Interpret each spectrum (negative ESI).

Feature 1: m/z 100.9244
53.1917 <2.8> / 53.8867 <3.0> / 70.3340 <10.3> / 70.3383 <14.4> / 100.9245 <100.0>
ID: Likely inorganic or metal-containing ion. A better scan would help confirm this. Confidence 0.76. The spectrum may be mixed. Retention 16.1 min. CE 21.5.

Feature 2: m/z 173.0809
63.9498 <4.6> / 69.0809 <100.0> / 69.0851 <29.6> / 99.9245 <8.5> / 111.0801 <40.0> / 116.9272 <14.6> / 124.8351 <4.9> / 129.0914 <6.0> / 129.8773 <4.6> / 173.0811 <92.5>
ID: Likely inorganic or metal-containing ion. A better scan would help confirm this. Confidence 0.78. Retention 16.1 min. CE 21.5.

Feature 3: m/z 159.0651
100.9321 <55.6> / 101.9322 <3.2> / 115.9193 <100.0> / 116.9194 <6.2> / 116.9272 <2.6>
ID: Likely inorganic or metal-containing ion. Confidence 0.80. The spectrum may be mixed. Retention 16.1 min. CE 21.5.

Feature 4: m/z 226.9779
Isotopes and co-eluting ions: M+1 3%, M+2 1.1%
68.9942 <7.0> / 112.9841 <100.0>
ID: Likely inorganic or metal-containing ion. A better scan would help confirm this. Confidence 0.78. Retention 16.1 min. CE 21.5.

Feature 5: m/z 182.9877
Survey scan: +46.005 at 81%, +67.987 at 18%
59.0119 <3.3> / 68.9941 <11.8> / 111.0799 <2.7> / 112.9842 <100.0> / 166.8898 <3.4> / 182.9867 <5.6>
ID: Likely inorganic or metal-containing ion. A better scan would help confirm this. Confidence 0.78. Retention 16.1 min. CE 21.5.

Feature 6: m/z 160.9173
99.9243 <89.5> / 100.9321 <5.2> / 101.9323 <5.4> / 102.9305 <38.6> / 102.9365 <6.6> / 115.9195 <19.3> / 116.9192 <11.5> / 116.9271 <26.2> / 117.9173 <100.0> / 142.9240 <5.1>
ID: Likely inorganic or metal-containing ion. Confidence 0.80. The spectrum may be mixed. Retention 16.1 min. CE 21.5.

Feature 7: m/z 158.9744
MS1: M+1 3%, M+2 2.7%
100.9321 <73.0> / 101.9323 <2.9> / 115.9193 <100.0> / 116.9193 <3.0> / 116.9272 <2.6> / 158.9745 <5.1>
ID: Likely inorganic or metal-containing ion. Confidence 0.80. Retention 16.1 min. CE 21.5.

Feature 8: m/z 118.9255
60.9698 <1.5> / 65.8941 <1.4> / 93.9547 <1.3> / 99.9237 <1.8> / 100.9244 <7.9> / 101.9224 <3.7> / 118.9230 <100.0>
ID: Likely inorganic or metal-containing ion. Confidence 0.80. The spectrum may be mixed. Retention 16.2 min. CE 21.5.

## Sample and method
Organism: Solanum lycopersicum
Instrument: Thermo Q Exactive Plus Orbitrap
Study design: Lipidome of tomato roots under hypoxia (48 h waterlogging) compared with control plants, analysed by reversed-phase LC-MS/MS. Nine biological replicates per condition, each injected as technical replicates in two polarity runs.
Sample metadata: strain: Moneymaker; material: roots; extract: isopropanol/chloroform/methanol lipid extraction; method: C30 reversed phase, negative mode; treatment: hypoxia (48 h waterlogging)
Project: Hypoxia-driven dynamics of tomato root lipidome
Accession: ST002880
